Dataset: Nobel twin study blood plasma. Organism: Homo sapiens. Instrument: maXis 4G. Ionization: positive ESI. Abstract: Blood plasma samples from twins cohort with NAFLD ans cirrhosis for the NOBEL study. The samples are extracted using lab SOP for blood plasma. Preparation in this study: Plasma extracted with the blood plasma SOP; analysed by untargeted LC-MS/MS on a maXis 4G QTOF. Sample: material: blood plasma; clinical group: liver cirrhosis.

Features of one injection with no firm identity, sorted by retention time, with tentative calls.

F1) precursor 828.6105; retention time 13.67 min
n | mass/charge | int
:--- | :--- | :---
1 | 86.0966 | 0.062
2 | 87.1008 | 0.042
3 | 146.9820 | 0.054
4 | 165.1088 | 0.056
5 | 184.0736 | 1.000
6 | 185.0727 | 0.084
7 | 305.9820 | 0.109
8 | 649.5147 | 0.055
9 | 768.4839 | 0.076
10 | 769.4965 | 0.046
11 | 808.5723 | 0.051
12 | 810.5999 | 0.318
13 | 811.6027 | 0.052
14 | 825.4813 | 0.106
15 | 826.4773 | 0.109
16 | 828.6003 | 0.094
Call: Ion formula probably C46H87NO9P+.

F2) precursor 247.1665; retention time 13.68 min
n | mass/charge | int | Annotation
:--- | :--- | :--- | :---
1 | 80.9457 | 0.215 | 
2 | 98.0568 | 0.042 | 
3 | 116.9514 | 0.058 | 
4 | 123.0750 | 0.056 | 
5 | 124.0860 | 1.000 | C6H10N3+ (loss of C6H9N3)
6 | 125.0933 | 0.048 | 
7 | 148.0879 | 0.157 | 
8 | 153.9767 | 0.049 | 
9 | 161.9942 | 0.046 | 
10 | 163.9689 | 0.058 | 
11 | 200.9630 | 0.048 | 
12 | 206.1406 | 0.049 | 
13 | 213.9432 | 0.046 | 
14 | 219.1567 | 0.046 | 
15 | 224.9882 | 0.048 | 
16 | 230.9432 | 0.049 | 
17 | 237.8907 | 0.042 | 
18 | 247.1685 | 0.144 | 
Call: Ion formula probably C12H19N6+. This scan alone may not settle the call. (p = 0.90)

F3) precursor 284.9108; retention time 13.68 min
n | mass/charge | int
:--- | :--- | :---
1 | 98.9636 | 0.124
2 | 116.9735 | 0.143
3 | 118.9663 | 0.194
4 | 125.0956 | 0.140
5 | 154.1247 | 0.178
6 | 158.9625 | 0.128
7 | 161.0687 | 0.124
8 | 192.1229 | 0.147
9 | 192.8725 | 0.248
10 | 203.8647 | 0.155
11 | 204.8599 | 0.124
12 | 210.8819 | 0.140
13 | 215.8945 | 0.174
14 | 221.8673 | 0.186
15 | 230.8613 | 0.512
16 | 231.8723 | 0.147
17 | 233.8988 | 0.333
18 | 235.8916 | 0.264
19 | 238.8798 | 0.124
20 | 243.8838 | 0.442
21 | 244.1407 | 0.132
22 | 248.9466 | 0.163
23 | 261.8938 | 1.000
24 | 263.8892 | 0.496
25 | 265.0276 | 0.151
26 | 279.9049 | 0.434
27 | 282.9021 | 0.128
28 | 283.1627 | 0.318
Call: Reads as inorganic or metal-containing ion. (p = 0.65)

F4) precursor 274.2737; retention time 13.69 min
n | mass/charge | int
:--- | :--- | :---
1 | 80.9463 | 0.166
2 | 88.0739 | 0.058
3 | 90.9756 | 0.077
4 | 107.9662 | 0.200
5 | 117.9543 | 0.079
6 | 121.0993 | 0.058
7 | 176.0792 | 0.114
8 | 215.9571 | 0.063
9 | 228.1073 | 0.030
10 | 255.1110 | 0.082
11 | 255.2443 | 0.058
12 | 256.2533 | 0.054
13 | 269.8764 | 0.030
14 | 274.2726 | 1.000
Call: Ion formula probably C16H36NO2+.

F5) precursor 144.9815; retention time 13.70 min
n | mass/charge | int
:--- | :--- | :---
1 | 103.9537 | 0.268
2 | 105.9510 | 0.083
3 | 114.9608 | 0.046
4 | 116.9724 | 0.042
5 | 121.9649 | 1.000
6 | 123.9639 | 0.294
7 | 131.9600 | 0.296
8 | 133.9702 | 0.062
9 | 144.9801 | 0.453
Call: Reads as inorganic or metal-containing ion. (p = 0.80)

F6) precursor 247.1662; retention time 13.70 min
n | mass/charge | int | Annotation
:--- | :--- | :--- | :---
1 | 80.9457 | 0.168 | 
2 | 82.9439 | 0.052 | 
3 | 124.0866 | 1.000 | C6H10N3+ (loss of C6H9N3)
4 | 125.0787 | 0.067 | 
5 | 135.9747 | 0.050 | 
6 | 148.0846 | 0.189 | 
7 | 179.1817 | 0.055 | 
8 | 190.1155 | 0.041 | 
9 | 204.9960 | 0.051 | 
10 | 232.8867 | 0.044 | 
11 | 240.8685 | 0.057 | 
12 | 247.1702 | 0.213 | 
Call: Ion formula probably C12H19N6+. This scan alone may not settle the call. (p = 0.90)

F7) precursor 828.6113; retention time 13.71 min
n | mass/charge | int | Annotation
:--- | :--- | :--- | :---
1 | 95.0888 | 0.042 | 
2 | 125.0003 | 0.116 | 
3 | 146.9785 | 0.052 | 
4 | 184.0726 | 1.000 | C5H15NO4P+
5 | 185.0780 | 0.045 | 
6 | 206.0583 | 0.043 | C14H8NO+
7 | 283.9956 | 0.052 | 
8 | 305.9813 | 0.095 | 
9 | 306.9799 | 0.077 | 
10 | 645.4896 | 0.105 | 
11 | 768.4982 | 0.086 | 
12 | 810.6003 | 0.170 | C46H85NO8P+ (loss of H2O)
13 | 811.6008 | 0.135 | 
14 | 825.4720 | 0.099 | 
15 | 825.6534 | 0.052 | 
16 | 826.4992 | 0.089 | 
17 | 828.6094 | 0.067 | C46H87NO9P+ precursor
Call: Tentatively the lipid PC 38:3;O (C46H86NO9P, [M+H]+). This scan alone may not settle the call. (p = 0.69)

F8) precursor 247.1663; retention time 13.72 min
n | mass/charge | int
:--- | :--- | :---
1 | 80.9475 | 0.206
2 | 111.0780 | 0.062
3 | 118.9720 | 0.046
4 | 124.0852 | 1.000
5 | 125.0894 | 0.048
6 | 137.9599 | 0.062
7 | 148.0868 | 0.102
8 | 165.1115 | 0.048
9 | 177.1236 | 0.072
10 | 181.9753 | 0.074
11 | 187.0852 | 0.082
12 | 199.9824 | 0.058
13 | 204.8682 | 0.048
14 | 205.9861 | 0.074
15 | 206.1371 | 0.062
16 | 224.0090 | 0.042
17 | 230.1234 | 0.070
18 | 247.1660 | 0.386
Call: Ion formula probably C12H19N6+. This scan alone may not settle the call. Some main peaks are unassigned, so the spectrum may be mixed.

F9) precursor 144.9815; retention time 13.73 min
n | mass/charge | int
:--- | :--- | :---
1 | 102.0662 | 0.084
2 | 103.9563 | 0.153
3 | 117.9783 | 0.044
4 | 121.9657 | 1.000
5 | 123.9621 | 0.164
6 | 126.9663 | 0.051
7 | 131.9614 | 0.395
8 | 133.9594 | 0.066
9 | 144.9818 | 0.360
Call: Reads as inorganic or metal-containing ion. (p = 0.80)

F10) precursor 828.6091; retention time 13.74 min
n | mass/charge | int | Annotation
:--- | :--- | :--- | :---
1 | 146.9801 | 0.079 | 
2 | 167.9789 | 0.043 | 
3 | 184.0728 | 1.000 | C5H15NO4P+
4 | 185.0735 | 0.106 | 
5 | 305.9880 | 0.063 | 
6 | 551.3026 | 0.044 | 
7 | 645.4919 | 0.043 | 
8 | 651.5370 | 0.047 | 
9 | 808.5832 | 0.045 | 
10 | 810.5983 | 0.243 | C46H85NO8P+ (loss of H2O)
11 | 811.6103 | 0.095 | 
12 | 813.6436 | 0.041 | 
13 | 825.4818 | 0.127 | 
14 | 826.4830 | 0.050 | 
15 | 828.6192 | 0.076 | 
Call: Tentatively the lipid PC 38:3;O (C46H86NO9P, [M+H]+). This scan alone may not settle the call. (p = 0.69)

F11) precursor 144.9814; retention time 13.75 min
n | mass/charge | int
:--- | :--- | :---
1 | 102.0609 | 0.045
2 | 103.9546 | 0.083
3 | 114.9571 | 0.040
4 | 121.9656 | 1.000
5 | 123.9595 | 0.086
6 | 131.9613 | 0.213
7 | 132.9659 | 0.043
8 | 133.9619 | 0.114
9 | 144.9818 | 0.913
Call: Reads as inorganic or metal-containing ion. (p = 0.80)

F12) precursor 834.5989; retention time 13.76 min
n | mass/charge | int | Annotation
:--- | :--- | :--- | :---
1 | 86.0947 | 0.063 | 
2 | 97.0988 | 0.054 | 
3 | 104.9607 | 0.059 | 
4 | 123.1161 | 0.075 | C9H15+
5 | 146.9806 | 0.190 | 
6 | 147.9867 | 0.050 | 
7 | 166.0642 | 0.043 | C12H8N+
8 | 184.0717 | 1.000 | C5H15NO4P+
9 | 387.1673 | 0.043 | 
10 | 389.2508 | 0.048 | 
11 | 503.9062 | 0.052 | 
12 | 550.3237 | 0.042 | 
13 | 617.5822 | 0.054 | C41H77O3+
14 | 630.5193 | 0.042 | C36H73NO5P+
15 | 650.8494 | 0.044 | 
16 | 651.5783 | 0.044 | C41H80O3P+ (loss of C7H5NO5)
17 | 652.5282 | 0.063 | C42H70NO4+ (loss of C6H15O4P)
18 | 652.8813 | 0.043 | 
19 | 667.4650 | 0.042 | C38H68O7P+ (loss of C10H17NO)
20 | 775.5250 | 0.043 | C45H76O8P+ (loss of C3H9N)
21 | 776.5886 | 0.045 | C46H83NO6P+ (loss of C2H2O2)
22 | 778.5277 | 0.046 | 
23 | 808.0134 | 0.062 | 
24 | 812.5958 | 0.113 | 
25 | 818.6450 | 0.044 | 
26 | 830.5657 | 0.048 | 
27 | 832.5822 | 0.292 | 
28 | 834.6001 | 0.397 | C48H85NO8P+ precursor
Call: Probably PC 40:6, C48H84NO8P, as [M+H]+. (p = 0.83)

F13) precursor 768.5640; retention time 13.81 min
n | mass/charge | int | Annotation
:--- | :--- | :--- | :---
1 | 164.0098 | 0.077 | C4H7NO4P+
2 | 184.0728 | 1.000 | C5H15NO4P+
3 | 185.0772 | 0.090 | 
4 | 625.5245 | 0.043 | 
5 | 729.4745 | 0.047 | 
6 | 765.5143 | 0.044 | 
Call: Probably SM 37:6;O3, C42H75N2O7P, as [M+NH4]+. (p = 0.75)

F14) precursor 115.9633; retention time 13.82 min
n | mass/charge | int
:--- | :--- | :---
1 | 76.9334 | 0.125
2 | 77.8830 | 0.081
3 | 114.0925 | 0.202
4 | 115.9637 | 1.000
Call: Reads as inorganic or metal-containing ion. This scan alone may not settle the call. (p = 0.75)

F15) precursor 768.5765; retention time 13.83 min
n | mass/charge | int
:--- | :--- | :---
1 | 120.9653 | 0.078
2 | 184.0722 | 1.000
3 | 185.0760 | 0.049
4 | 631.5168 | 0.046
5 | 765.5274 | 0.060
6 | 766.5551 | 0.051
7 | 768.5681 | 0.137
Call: Ion formula probably C44H81NO7P+. The selected precursor is its M+2 isotope peak. (p = 0.55)

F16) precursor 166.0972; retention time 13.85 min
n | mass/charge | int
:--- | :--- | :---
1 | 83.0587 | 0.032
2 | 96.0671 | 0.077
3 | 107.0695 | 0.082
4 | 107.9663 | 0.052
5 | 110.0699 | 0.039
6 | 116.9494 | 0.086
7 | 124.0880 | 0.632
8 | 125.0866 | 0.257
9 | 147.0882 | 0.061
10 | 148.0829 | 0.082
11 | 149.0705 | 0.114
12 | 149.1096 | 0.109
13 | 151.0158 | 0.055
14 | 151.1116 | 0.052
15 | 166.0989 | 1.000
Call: Mass differences fit NH3 to 149.0705.

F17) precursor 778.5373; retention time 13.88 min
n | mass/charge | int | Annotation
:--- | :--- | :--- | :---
1 | 86.0937 | 0.061 | 
2 | 124.9994 | 0.150 | C2H6O4P+
3 | 146.9819 | 0.175 | 
4 | 184.0717 | 1.000 | C5H15NO4P+
5 | 595.4705 | 0.063 | C39H63O4+ (loss of C5H14NO4P)
6 | 774.5301 | 0.041 | 
7 | 778.5324 | 0.254 | C44H77NO8P+ precursor
Call: Probably PC 36:6, C44H76NO8P, as [M+H]+. (p = 0.75)

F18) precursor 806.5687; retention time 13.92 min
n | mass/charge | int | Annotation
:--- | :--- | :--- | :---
1 | 86.0965 | 0.115 | C5H12N+
2 | 146.9821 | 0.151 | 
3 | 184.0725 | 1.000 | C5H15NO4P+
4 | 185.0753 | 0.098 | 
5 | 283.9999 | 0.057 | 
6 | 621.4934 | 0.051 | 
7 | 623.4943 | 0.041 | 
8 | 747.5041 | 0.040 | 
9 | 803.5371 | 0.045 | 
10 | 804.5496 | 0.132 | 
11 | 806.5670 | 0.296 | C46H81NO8P+ precursor
Call: C46H81NO8P+; most likely C46H80NO8P as [M+H]+. No structure assigned. Class: Glycerophospholipids. (p = 0.99)

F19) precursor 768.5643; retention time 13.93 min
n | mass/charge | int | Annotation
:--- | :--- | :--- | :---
1 | 124.9984 | 0.115 | 
2 | 126.0021 | 0.052 | 
3 | 164.0074 | 0.063 | 
4 | 164.9930 | 0.040 | 
5 | 184.0732 | 1.000 | C5H15NO4P+
6 | 194.9959 | 0.048 | 
7 | 631.4973 | 0.068 | 
8 | 765.5358 | 0.052 | 
9 | 768.5534 | 0.204 | C42H79N3O7P+ precursor
Call: Ion formula probably C42H79N3O7P+. (p = 0.58)
